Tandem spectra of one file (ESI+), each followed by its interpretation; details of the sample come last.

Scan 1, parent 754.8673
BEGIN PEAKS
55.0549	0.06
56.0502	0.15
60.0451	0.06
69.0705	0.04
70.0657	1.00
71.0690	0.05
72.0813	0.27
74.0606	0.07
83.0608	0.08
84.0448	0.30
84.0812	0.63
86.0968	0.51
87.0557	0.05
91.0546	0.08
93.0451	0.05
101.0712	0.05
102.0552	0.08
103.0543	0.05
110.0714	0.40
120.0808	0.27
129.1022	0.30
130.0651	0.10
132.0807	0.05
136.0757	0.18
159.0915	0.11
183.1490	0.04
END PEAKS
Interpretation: Low-mass fragments fit 159.0915 C10H11N2+, 130.0651 C9H8N+, 120.0808 C8H10N+, 102.0552 C4H8NO2+, 91.0546 C7H7+, 86.0968 C5H12N+, 84.0812 C5H10N+, 84.0448 C4H6NO+, 83.0608 C4H7N2+, 74.0606 C3H8NO+, 72.0813 C4H10N+, 70.0657 C4H8N+, 60.0451 C2H6NO+, 56.0502 C3H6N+, 55.0549 C4H7+. Often a marker: 120.0808 (phenylalanine immonium), 86.0968 (leucine or isoleucine immonium), 84.0812 (lysine or pipecolate immonium); isomers are possible. RT 2.5 min.

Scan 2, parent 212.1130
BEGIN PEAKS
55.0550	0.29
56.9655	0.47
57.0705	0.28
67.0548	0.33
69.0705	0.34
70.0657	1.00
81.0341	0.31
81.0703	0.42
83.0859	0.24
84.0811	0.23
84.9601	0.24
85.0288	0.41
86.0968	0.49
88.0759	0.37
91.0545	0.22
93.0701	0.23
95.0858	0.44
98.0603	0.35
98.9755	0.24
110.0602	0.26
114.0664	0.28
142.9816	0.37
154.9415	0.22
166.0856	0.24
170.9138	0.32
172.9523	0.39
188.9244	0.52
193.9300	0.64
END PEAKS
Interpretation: Ion formula probably C7H18NO6+. Another ion of the same compound would help confirm this. Confidence 0.74. RT 1.8 min.
Peak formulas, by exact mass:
  m/z 55.0550 C4H7+
  m/z 57.0705 C4H9+
  m/z 67.0548 C5H7+
  m/z 69.0705 C5H9+
  m/z 81.0341 C5H5O+
  m/z 81.0703 C6H9+
  m/z 83.0859 C6H11+
  m/z 85.0288 C4H5O2+

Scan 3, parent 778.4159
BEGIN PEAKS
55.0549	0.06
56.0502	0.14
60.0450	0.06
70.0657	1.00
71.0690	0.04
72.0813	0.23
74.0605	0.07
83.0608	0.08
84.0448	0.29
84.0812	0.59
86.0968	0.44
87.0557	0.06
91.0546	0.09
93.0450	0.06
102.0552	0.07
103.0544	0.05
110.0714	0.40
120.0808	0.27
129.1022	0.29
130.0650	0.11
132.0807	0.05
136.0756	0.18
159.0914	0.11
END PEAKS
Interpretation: Low-mass fragments fit 159.0914 C10H11N2+, 132.0807 C9H10N+, 130.0650 C9H8N+, 120.0808 C8H10N+, 102.0552 C4H8NO2+, 93.0450 C5H5N2+, 91.0546 C7H7+, 87.0557 C3H7N2O+, 86.0968 C5H12N+, 84.0812 C5H10N+, 84.0448 C4H6NO+, 83.0608 C4H7N2+, 74.0605 C3H8NO+, 72.0813 C4H10N+, 70.0657 C4H8N+, 60.0450 C2H6NO+, 56.0502 C3H6N+, 55.0549 C4H7+. Often a marker: 120.0808 (phenylalanine immonium), 86.0968 (leucine or isoleucine immonium), 84.0812 (lysine or pipecolate immonium); isomers are possible. RT 2.5 min.

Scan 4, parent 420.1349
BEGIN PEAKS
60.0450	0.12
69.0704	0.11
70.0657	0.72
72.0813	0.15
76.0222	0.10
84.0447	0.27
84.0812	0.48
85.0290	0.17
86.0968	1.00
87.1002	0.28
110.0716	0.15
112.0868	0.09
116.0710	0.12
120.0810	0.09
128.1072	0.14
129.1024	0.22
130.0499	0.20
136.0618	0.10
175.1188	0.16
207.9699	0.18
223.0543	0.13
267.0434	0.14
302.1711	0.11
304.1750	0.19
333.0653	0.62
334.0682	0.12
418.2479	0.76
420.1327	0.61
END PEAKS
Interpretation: Low-mass fragments fit 130.0499 C5H8NO3+, 120.0810 C8H10N+, 116.0710 C5H10NO2+, 112.0868 C5H10N3+, 86.0968 C5H12N+, 85.0290 C4H5O2+, 84.0812 C5H10N+, 84.0447 C4H6NO+, 72.0813 C4H10N+, 70.0657 C4H8N+, 69.0704 C5H9+, 60.0450 C2H6NO+. Often a marker: 86.0968 (leucine or isoleucine immonium), 84.0812 (lysine or pipecolate immonium), 84.0447 (glutamate or glutamine fragment); isomers are possible. RT 0.8 min.

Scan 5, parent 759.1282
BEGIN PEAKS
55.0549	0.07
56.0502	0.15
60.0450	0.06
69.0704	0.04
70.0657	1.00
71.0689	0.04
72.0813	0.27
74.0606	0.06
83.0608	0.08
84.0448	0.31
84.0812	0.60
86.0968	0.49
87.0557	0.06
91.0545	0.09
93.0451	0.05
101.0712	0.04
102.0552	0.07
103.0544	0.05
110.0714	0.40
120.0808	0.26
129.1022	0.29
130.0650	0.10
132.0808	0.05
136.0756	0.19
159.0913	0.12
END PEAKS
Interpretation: Low-mass fragments fit 159.0913 C10H11N2+, 130.0650 C9H8N+, 120.0808 C8H10N+, 102.0552 C4H8NO2+, 91.0545 C7H7+, 87.0557 C3H7N2O+, 86.0968 C5H12N+, 84.0812 C5H10N+, 84.0448 C4H6NO+, 83.0608 C4H7N2+, 74.0606 C3H8NO+, 72.0813 C4H10N+, 70.0657 C4H8N+, 60.0450 C2H6NO+, 56.0502 C3H6N+, 55.0549 C4H7+. Often a marker: 120.0808 (phenylalanine immonium), 86.0968 (leucine or isoleucine immonium), 84.0812 (lysine or pipecolate immonium); isomers are possible. RT 2.5 min.

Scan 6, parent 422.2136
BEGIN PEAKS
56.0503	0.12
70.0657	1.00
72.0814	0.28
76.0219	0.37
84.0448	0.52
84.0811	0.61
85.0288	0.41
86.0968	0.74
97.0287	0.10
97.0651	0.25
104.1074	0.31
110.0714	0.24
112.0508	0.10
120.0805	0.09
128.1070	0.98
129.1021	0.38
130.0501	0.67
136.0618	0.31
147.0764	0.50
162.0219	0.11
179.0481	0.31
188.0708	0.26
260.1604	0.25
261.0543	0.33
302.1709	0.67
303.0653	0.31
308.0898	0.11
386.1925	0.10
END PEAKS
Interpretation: Neutral losses: C6H10O5 to 260.1604. Low-mass fragments fit 147.0764 C5H11N2O3+, 130.0501 C5H8NO3+, 120.0805 C8H10N+, 104.1074 C5H14NO+, 97.0651 C6H9O+, 97.0287 C5H5O2+, 86.0968 C5H12N+, 85.0288 C4H5O2+, 84.0811 C5H10N+, 84.0448 C4H6NO+, 72.0814 C4H10N+, 70.0657 C4H8N+, 56.0503 C3H6N+. Often a marker: 104.1074 (choline), 86.0968 (leucine or isoleucine immonium), 84.0811 (lysine or pipecolate immonium); isomers are possible. RT 1.1 min.

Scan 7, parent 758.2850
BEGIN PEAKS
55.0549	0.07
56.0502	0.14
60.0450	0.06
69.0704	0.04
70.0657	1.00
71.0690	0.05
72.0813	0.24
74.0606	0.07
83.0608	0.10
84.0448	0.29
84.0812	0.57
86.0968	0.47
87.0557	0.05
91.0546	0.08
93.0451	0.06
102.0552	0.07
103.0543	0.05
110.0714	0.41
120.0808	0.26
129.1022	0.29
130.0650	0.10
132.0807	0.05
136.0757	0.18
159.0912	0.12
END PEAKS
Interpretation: Low-mass fragments fit 159.0912 C10H11N2+, 130.0650 C9H8N+, 120.0808 C8H10N+, 102.0552 C4H8NO2+, 93.0451 C5H5N2+, 91.0546 C7H7+, 87.0557 C3H7N2O+, 86.0968 C5H12N+, 84.0812 C5H10N+, 84.0448 C4H6NO+, 83.0608 C4H7N2+, 74.0606 C3H8NO+, 72.0813 C4H10N+, 70.0657 C4H8N+, 60.0450 C2H6NO+, 56.0502 C3H6N+, 55.0549 C4H7+. Often a marker: 120.0808 (phenylalanine immonium), 86.0968 (leucine or isoleucine immonium), 84.0812 (lysine or pipecolate immonium); isomers are possible. RT 2.5 min.

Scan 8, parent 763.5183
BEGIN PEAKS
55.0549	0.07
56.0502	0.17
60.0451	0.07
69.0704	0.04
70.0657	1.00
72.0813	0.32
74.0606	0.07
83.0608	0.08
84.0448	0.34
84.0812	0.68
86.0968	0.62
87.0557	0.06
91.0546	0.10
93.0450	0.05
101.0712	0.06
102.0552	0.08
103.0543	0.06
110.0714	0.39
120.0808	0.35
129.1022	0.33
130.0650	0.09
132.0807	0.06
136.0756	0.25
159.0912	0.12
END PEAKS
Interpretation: Low-mass fragments fit 159.0912 C10H11N2+, 132.0807 C9H10N+, 130.0650 C9H8N+, 120.0808 C8H10N+, 103.0543 C8H7+, 102.0552 C4H8NO2+, 101.0712 C4H9N2O+, 91.0546 C7H7+, 87.0557 C3H7N2O+, 86.0968 C5H12N+, 84.0812 C5H10N+, 84.0448 C4H6NO+, 83.0608 C4H7N2+, 74.0606 C3H8NO+, 72.0813 C4H10N+, 70.0657 C4H8N+, 60.0451 C2H6NO+, 56.0502 C3H6N+, 55.0549 C4H7+. Often a marker: 120.0808 (phenylalanine immonium), 86.0968 (leucine or isoleucine immonium), 84.0812 (lysine or pipecolate immonium); isomers are possible. RT 2.5 min.

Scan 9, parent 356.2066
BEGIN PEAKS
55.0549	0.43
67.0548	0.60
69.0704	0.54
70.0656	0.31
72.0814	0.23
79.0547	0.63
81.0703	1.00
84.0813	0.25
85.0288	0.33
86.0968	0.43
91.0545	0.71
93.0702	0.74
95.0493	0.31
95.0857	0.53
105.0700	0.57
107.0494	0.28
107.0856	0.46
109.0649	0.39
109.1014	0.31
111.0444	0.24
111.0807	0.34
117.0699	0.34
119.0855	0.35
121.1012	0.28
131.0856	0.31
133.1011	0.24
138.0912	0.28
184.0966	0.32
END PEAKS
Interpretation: Ion formula probably C18H30NO6+. Confidence 0.80. RT 2.5 min.
Peak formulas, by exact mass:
  m/z 55.0549 C4H7+
  m/z 67.0548 C5H7+
  m/z 69.0704 C5H9+
  m/z 70.0656 C4H8N+
  m/z 72.0814 C4H10N+
  m/z 79.0547 C6H7+
  m/z 81.0703 C6H9+
  m/z 84.0813 C5H10N+
  m/z 85.0288 C4H5O2+
  m/z 86.0968 C5H12N+
  m/z 91.0545 C7H7+
  m/z 93.0702 C7H9+
  m/z 95.0493 C6H7O+
  m/z 95.0857 C7H11+
  m/z 105.0700 C8H9+
  m/z 107.0494 C7H7O+
  m/z 107.0856 C8H11+
  m/z 109.0649 C7H9O+
  m/z 109.1014 C8H13+
  m/z 111.0444 C6H7O2+
  m/z 111.0807 C7H11O+
  m/z 117.0699 C9H9+
  m/z 119.0855 C9H11+
  m/z 121.1012 C9H13+
  m/z 131.0856 C10H11+
  m/z 133.1011 C10H13+
  m/z 138.0912 C8H12NO+
  m/z 184.0966 C9H14NO3+

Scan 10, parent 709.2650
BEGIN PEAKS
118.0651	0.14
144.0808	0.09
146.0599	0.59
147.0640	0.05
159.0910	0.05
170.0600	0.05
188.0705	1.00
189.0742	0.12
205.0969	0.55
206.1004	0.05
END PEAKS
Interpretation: Low-mass fragments fit 159.0910 C10H11N2+, 144.0808 C10H10N+, 118.0651 C8H8N+. RT 1.2 min.

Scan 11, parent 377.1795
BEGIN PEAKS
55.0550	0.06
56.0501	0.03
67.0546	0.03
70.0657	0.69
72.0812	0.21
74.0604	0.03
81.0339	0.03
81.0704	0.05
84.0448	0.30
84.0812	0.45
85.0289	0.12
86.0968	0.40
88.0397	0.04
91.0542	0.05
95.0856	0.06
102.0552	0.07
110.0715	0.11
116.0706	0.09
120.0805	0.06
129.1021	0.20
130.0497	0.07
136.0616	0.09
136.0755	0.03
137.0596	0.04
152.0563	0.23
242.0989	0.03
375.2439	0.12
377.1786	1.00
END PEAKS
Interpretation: Ion formula probably C16H26N4NaO5+. Another ion of the same compound would help confirm this. Confidence 0.66. RT 0.9 min.
Peak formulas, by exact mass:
  m/z 55.0550 C4H7+
  m/z 56.0501 C3H6N+
  m/z 67.0546 C5H7+
  m/z 70.0657 C4H8N+
  m/z 72.0812 C4H10N+
  m/z 74.0604 C3H8NO+
  m/z 81.0339 C5H5O+
  m/z 81.0704 C6H9+
  m/z 84.0448 C4H6NO+
  m/z 84.0812 C5H10N+
  m/z 85.0289 C4H5O2+
  m/z 86.0968 C5H12N+
  m/z 88.0397 C3H6NO2+
  m/z 91.0542 C7H7+
  m/z 95.0856 C7H11+
  m/z 102.0552 C4H8NO2+
  m/z 110.0715 C5H8N3+
  m/z 116.0706 C5H10NO2+
  m/z 120.0805 C8H10N+
  m/z 129.1021 C6H13N2O+
  m/z 130.0497 C5H8NO3+
  m/z 136.0616 C4H10NO4+
  m/z 136.0755 C8H10NO+
  m/z 137.0596 C8H9O2+
  m/z 152.0563 C4H10NO5+
  m/z 377.1786 C16H26N4NaO5+ precursor

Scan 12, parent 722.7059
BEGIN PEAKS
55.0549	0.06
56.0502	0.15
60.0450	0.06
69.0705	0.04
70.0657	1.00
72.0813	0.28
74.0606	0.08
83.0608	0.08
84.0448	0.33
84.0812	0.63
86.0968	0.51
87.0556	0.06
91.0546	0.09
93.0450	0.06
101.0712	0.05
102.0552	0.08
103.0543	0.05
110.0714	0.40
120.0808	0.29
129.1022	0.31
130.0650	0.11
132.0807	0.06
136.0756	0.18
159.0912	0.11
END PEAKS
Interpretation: Low-mass fragments fit 159.0912 C10H11N2+, 132.0807 C9H10N+, 130.0650 C9H8N+, 120.0808 C8H10N+, 103.0543 C8H7+, 102.0552 C4H8NO2+, 101.0712 C4H9N2O+, 93.0450 C5H5N2+, 91.0546 C7H7+, 87.0556 C3H7N2O+, 86.0968 C5H12N+, 84.0812 C5H10N+, 84.0448 C4H6NO+, 83.0608 C4H7N2+, 74.0606 C3H8NO+, 72.0813 C4H10N+, 70.0657 C4H8N+, 60.0450 C2H6NO+, 56.0502 C3H6N+, 55.0549 C4H7+. Often a marker: 120.0808 (phenylalanine immonium), 86.0968 (leucine or isoleucine immonium), 84.0812 (lysine or pipecolate immonium); isomers are possible. RT 2.5 min.

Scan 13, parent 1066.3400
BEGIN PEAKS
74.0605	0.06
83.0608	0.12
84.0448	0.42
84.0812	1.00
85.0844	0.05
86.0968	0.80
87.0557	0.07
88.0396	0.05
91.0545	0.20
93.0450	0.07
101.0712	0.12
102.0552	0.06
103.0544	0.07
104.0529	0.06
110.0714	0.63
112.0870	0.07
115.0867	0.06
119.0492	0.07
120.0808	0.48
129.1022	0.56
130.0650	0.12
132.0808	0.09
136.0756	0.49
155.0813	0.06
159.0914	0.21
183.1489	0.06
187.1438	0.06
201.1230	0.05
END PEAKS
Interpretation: Low-mass fragments fit 159.0914 C10H11N2+, 132.0808 C9H10N+, 130.0650 C9H8N+, 120.0808 C8H10N+, 115.0867 C5H11N2O+, 103.0544 C8H7+, 102.0552 C4H8NO2+, 101.0712 C4H9N2O+, 93.0450 C5H5N2+, 91.0545 C7H7+, 88.0396 C3H6NO2+, 87.0557 C3H7N2O+, 86.0968 C5H12N+, 84.0812 C5H10N+, 84.0448 C4H6NO+, 83.0608 C4H7N2+, 74.0605 C3H8NO+. Often a marker: 159.0914 (tryptophan immonium), 120.0808 (phenylalanine immonium), 91.0545 (benzyl or tropylium); isomers are possible. RT 2.5 min.

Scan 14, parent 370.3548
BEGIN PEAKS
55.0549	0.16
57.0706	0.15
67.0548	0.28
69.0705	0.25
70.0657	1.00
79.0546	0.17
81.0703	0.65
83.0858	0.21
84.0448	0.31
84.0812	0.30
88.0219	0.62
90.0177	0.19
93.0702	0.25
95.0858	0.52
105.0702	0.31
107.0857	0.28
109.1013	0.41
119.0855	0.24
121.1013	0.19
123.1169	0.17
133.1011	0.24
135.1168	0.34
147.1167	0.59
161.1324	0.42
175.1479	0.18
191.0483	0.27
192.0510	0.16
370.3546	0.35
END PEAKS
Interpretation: Low-mass fragments fit 161.1324 C12H17+, 147.1167 C11H15+, 135.1168 C10H15+, 133.1011 C10H13+, 123.1169 C9H15+, 121.1013 C9H13+, 119.0855 C9H11+, 109.1013 C8H13+, 107.0857 C8H11+, 105.0702 C8H9+, 95.0858 C7H11+, 93.0702 C7H9+, 84.0812 C5H10N+, 84.0448 C4H6NO+, 83.0858 C6H11+, 81.0703 C6H9+, 79.0546 C6H7+, 70.0657 C4H8N+, 69.0705 C5H9+, 67.0548 C5H7+, 57.0706 C4H9+, 55.0549 C4H7+. Often a marker: 84.0812 (lysine or pipecolate immonium), 84.0448 (glutamate or glutamine fragment), 70.0657 (proline immonium); isomers are possible. RT 0.9 min.

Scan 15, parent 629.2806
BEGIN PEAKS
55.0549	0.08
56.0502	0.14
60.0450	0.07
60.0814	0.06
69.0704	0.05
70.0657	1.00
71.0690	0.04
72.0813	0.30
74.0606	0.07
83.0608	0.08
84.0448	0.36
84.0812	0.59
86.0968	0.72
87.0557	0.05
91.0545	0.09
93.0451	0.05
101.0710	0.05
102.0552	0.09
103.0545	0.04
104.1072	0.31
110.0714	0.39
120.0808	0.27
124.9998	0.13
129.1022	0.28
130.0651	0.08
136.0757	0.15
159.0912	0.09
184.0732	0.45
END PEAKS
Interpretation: Low-mass fragments fit 159.0912 C10H11N2+, 130.0651 C9H8N+, 120.0808 C8H10N+, 104.1072 C5H14NO+, 102.0552 C4H8NO2+, 93.0451 C5H5N2+, 91.0545 C7H7+, 86.0968 C5H12N+, 84.0812 C5H10N+, 84.0448 C4H6NO+, 83.0608 C4H7N2+, 74.0606 C3H8NO+, 72.0813 C4H10N+, 70.0657 C4H8N+, 60.0814 C3H10N+, 60.0450 C2H6NO+, 56.0502 C3H6N+, 55.0549 C4H7+. Often a marker: 120.0808 (phenylalanine immonium), 104.1072 (choline), 84.0812 (lysine or pipecolate immonium); isomers are possible. RT 2.5 min.

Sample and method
Species: Mus musculus
MS platform: Q Exactive Plus
Study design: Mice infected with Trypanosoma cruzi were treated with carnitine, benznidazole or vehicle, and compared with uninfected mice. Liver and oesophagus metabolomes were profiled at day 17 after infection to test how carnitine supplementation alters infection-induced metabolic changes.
Run details: time: 17 days after infection; material: liver; treatment: infected, vehicle (water); method: C8 column, positive mode, Q Exactive Plus; health: acute Chagas disease; strain: C3H/HeJ
Dataset: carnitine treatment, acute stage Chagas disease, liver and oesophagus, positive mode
